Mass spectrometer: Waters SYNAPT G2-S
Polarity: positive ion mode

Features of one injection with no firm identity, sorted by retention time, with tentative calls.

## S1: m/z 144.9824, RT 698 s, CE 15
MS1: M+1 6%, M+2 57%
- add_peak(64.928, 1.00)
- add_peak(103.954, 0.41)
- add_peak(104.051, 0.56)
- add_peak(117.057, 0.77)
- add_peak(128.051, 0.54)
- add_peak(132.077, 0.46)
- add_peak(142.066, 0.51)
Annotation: Tentative composition C5H2N2NaS+. Some main peaks are unassigned, so the spectrum may be mixed.

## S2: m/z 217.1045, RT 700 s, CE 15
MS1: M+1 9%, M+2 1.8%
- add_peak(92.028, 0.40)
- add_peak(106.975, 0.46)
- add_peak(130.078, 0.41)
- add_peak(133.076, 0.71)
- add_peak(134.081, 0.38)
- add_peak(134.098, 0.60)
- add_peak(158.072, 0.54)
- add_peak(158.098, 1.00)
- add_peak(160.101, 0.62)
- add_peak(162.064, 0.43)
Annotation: Unknown.

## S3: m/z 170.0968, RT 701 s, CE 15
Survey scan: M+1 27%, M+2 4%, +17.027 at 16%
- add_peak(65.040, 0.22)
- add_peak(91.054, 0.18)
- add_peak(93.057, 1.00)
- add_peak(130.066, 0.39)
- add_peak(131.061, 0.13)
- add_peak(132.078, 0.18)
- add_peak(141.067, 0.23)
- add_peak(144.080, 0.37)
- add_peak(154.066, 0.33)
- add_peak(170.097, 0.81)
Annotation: The ion is C12H12N+. This scan alone may not settle the call.
Peak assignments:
  170.097 = precursor
  154.066 = C11H8N+
  144.080 = C10H10N+
  93.057 = C6H7N+•
  91.054 = C7H7+
  65.040 = C5H5+

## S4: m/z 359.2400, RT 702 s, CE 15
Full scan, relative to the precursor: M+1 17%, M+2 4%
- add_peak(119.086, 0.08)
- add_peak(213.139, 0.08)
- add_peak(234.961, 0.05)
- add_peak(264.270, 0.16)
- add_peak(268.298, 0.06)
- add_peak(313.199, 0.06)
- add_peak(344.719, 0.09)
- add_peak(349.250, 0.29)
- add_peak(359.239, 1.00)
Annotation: Neutral losses: C2H6O to 313.199. Low-mass fragments fit 119.086 C9H11+.

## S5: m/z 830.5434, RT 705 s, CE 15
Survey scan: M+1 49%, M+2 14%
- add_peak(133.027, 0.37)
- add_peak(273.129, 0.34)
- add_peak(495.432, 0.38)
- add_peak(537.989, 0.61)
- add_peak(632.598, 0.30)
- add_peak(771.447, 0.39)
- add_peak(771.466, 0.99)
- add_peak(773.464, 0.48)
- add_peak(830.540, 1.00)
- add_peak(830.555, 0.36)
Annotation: Tentative composition C46H82KNO7P+. This ion alone may not settle the call.

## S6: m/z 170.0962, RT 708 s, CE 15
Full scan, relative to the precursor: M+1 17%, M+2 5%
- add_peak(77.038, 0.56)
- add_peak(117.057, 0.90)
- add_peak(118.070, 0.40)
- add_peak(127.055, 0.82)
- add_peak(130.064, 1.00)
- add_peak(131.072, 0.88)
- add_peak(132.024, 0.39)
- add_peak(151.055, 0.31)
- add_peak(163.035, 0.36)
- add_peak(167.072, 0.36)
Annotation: Tentative composition C12H12N+.
Peak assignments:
  131.072 = C9H9N+•
  127.055 = C10H7+
  117.057 = C8H7N+•
  77.038 = C6H5+

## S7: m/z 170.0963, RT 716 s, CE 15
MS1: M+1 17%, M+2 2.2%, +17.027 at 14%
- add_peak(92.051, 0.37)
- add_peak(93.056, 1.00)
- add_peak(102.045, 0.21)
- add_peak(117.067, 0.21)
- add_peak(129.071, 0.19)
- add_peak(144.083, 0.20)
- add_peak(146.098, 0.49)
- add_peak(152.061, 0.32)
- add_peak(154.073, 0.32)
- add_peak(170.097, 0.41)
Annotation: The ion is C12H12N+.

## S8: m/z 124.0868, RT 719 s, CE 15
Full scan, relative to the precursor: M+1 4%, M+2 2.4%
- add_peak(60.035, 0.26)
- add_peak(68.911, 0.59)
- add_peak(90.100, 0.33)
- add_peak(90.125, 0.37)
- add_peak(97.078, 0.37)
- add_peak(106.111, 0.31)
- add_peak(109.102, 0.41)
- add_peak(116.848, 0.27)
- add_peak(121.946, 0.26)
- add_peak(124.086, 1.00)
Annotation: Tentative composition C6H10N3+. This scan alone may not settle the call. Some main peaks are unassigned, so the spectrum may be mixed.

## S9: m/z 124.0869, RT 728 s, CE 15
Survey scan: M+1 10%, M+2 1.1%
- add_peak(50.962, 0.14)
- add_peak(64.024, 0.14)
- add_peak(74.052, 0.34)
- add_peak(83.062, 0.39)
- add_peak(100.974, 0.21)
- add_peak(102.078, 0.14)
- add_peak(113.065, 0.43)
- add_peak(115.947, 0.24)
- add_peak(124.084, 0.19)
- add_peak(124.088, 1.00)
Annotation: Tentative composition C6H10N3+. This scan alone may not settle the call. Some main peaks are unassigned, so the spectrum may be mixed.

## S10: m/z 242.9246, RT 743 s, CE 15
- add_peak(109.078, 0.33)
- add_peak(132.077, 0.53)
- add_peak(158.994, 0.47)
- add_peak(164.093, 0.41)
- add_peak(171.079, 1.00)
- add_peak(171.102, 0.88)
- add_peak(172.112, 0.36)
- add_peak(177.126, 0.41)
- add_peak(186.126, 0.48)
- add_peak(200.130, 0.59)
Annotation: Unassigned. The spectrum may be mixed.

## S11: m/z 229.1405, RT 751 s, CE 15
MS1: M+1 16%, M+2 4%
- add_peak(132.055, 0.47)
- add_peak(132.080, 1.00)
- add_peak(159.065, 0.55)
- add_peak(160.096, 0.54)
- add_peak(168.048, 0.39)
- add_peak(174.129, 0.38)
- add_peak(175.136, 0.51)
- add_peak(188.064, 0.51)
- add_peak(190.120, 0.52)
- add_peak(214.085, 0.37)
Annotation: Low-mass fragments fit 132.080 C9H10N+.

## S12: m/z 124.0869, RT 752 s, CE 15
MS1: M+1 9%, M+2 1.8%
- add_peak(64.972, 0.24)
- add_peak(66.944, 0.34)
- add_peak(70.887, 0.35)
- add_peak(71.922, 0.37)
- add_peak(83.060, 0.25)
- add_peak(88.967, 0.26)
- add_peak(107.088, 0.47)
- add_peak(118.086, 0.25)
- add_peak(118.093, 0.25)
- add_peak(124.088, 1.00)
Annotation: Tentative composition C6H10N3+. This scan alone may not settle the call. Some main peaks are unassigned, so the spectrum may be mixed.

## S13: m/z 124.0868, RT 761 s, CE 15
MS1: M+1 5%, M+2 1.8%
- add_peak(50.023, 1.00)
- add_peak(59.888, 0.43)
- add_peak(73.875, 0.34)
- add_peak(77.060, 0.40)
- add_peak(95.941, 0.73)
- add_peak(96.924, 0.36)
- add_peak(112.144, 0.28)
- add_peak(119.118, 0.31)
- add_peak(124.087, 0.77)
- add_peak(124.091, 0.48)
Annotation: No confident match or formula.

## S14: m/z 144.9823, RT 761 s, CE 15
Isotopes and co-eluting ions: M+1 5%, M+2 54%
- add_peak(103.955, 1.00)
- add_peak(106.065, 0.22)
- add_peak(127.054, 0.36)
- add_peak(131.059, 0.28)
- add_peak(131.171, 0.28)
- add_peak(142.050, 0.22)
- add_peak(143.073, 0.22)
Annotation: No confident match or formula.

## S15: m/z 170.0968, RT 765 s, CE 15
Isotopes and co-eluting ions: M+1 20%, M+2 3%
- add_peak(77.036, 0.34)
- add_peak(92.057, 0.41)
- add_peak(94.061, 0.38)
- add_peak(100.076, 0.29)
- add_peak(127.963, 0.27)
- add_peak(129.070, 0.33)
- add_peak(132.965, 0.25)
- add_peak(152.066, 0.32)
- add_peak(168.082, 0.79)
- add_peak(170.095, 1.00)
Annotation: The ion is C12H12N+. This scan alone may not settle the call. Some main peaks are unassigned, so the spectrum may be mixed.
